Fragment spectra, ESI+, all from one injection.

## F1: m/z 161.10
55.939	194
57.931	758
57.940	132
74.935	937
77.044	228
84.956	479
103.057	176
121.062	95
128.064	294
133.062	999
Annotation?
Reads as inorganic or metal-containing ion. This scan alone may not settle the call. Confidence 0.78. It comes off at 535 s.

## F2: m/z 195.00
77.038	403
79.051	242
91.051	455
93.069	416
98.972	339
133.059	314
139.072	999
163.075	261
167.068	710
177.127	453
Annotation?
Not annotated. It comes off at 538 s.

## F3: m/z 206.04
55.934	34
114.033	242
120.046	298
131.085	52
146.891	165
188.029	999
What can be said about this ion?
Reads as inorganic or metal-containing ion. This scan alone may not settle the call. Confidence 0.78. The spectrum may be mixed. It comes off at 537 s.

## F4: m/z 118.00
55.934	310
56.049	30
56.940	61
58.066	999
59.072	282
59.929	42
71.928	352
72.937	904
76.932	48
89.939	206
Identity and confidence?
Reads as inorganic or metal-containing ion. Confidence 0.80. It comes off at 535 s.

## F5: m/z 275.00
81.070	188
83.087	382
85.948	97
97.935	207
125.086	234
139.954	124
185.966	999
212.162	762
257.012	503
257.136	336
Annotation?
Reads as inorganic or metal-containing ion. This scan alone may not settle the call. Confidence 0.78. It comes off at 533 s.

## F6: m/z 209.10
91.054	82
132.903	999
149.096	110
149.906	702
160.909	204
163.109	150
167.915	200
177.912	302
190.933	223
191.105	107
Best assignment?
Reads as inorganic or metal-containing ion. Confidence 0.80. It comes off at 536 s.

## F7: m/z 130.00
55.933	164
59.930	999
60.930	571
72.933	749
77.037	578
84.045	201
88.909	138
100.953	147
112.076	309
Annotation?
Reads as inorganic or metal-containing ion. Confidence 0.80. It comes off at 533 s.

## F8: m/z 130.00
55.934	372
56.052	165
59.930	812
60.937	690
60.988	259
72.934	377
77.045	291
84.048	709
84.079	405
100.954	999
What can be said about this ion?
Reads as inorganic or metal-containing ion. Confidence 0.80. It comes off at 535 s.

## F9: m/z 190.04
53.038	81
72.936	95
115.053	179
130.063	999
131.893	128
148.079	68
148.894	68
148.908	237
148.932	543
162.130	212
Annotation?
Reads as inorganic or metal-containing ion. This scan alone may not settle the call. Confidence 0.78. It comes off at 537 s.

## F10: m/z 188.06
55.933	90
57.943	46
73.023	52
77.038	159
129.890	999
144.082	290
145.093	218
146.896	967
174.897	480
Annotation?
Reads as inorganic or metal-containing ion. Confidence 0.80. It comes off at 537 s.

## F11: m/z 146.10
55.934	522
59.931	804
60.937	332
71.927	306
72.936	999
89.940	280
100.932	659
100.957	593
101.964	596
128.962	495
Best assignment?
Reads as inorganic or metal-containing ion. Confidence 0.80. It comes off at 537 s.

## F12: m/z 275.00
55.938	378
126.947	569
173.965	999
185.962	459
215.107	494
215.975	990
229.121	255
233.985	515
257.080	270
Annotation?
Reads as inorganic or metal-containing ion. Confidence 0.80. It comes off at 536 s.

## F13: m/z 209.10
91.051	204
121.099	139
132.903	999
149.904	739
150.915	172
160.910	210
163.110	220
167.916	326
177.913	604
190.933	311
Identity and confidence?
Reads as inorganic or metal-containing ion. Confidence 0.80. It comes off at 533 s.

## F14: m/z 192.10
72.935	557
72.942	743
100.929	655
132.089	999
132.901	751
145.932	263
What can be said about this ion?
Reads as inorganic or metal-containing ion. This scan alone may not settle the call. Confidence 0.78. It comes off at 537 s.

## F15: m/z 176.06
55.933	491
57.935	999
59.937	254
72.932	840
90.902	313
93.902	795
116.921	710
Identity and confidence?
Reads as inorganic or metal-containing ion. This scan alone may not settle the call. Confidence 0.78. It comes off at 536 s.

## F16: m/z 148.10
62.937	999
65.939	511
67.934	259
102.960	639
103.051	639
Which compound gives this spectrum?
Reads as inorganic or metal-containing ion. This scan alone may not settle the call. Confidence 0.78. It comes off at 534 s.

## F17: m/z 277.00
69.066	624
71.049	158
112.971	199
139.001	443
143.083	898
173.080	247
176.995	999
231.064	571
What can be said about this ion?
Reads as inorganic or metal-containing ion. This scan alone may not settle the call. Confidence 0.78. It comes off at 535 s.

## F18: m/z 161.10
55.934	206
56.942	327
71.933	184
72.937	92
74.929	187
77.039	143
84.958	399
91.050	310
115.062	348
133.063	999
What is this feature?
Reads as inorganic or metal-containing ion. This scan alone may not settle the call. Confidence 0.78. It comes off at 537 s.

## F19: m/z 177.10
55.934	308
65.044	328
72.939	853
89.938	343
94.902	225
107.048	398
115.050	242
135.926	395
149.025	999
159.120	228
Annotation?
Reads as inorganic or metal-containing ion. This scan alone may not settle the call. Confidence 0.78. It comes off at 538 s.

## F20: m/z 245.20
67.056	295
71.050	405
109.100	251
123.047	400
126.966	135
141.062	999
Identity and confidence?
Reads as inorganic or metal-containing ion. This scan alone may not settle the call. Confidence 0.78. It comes off at 536 s.

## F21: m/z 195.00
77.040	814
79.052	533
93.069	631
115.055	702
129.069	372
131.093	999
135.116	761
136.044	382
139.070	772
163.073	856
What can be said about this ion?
Unassigned. It comes off at 533 s.

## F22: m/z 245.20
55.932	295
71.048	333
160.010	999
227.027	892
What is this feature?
Reads as inorganic or metal-containing ion. This scan alone may not settle the call. Confidence 0.78. It comes off at 533 s.

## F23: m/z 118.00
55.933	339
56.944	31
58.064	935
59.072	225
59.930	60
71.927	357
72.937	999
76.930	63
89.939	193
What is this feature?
Reads as inorganic or metal-containing ion. Confidence 0.80. It comes off at 538 s.

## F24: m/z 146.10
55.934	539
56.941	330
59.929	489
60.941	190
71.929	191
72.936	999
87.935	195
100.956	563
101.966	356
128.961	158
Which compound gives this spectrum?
Reads as inorganic or metal-containing ion. Confidence 0.80. It comes off at 535 s.

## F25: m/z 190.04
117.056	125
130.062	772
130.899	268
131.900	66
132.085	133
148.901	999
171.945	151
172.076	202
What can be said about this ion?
Reads as inorganic or metal-containing ion. This scan alone may not settle the call. Confidence 0.78. It comes off at 534 s.

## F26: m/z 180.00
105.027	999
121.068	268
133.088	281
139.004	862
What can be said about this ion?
Reads as inorganic or metal-containing ion. This scan alone may not settle the call. Confidence 0.78. It comes off at 533 s.

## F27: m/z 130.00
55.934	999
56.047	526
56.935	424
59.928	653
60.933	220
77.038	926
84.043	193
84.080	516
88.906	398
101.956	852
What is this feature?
Reads as inorganic or metal-containing ion. This scan alone may not settle the call. Confidence 0.78. It comes off at 538 s.

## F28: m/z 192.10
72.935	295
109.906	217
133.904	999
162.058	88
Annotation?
Reads as inorganic or metal-containing ion. This scan alone may not settle the call. Confidence 0.78. It comes off at 534 s.

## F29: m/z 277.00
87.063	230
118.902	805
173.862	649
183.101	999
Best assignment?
Reads as inorganic or metal-containing ion. This scan alone may not settle the call. Confidence 0.78. It comes off at 533 s.

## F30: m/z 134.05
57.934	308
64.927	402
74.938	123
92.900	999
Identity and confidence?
Reads as inorganic or metal-containing ion. Confidence 0.80. It comes off at 534 s.

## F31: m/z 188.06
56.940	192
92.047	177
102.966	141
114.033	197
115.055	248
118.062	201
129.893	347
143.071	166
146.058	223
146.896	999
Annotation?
Reads as inorganic or metal-containing ion. This scan alone may not settle the call. Confidence 0.78. It comes off at 534 s.

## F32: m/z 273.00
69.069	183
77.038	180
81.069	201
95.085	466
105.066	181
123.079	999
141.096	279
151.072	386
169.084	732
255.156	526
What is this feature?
Reads as inorganic or metal-containing ion. This scan alone may not settle the call. Confidence 0.78. It comes off at 536 s.

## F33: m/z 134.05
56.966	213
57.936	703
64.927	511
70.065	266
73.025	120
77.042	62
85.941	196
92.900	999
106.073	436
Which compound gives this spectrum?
Reads as inorganic or metal-containing ion. This scan alone may not settle the call. Confidence 0.78. It comes off at 537 s.

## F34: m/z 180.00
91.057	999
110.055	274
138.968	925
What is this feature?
Reads as inorganic or metal-containing ion. This scan alone may not settle the call. Confidence 0.78. It comes off at 535 s.

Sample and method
Sample origin: Mus musculus
Instrument: ABI Sciex 5600 TripleTOF
Genotype: wild type
Treatment: none (chow diet)
Material: serum
Run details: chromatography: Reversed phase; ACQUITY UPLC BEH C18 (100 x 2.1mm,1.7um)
Dataset: Six tryptophan metabolites in mouse serum
